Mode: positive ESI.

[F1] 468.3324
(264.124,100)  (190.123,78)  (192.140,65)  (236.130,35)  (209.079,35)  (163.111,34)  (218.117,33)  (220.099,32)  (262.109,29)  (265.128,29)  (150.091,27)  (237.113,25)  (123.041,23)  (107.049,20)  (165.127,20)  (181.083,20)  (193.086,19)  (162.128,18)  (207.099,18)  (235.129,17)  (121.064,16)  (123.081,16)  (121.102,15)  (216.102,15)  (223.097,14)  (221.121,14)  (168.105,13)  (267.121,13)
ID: Best ion formula, uncertain: C26H46NO6+. The call may need more than this one scan. Observed at 6.0 min.

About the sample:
Organism or sample type: Paecilomyces inflatus
Instrument: impact HD
Preparation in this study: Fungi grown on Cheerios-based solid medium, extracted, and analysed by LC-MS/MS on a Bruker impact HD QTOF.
Medium: Cheerios-based medium
Material: fungal culture extract
Study: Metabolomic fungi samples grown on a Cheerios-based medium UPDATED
Tags: Metabolomic, fungi, Microbes, Cheerios
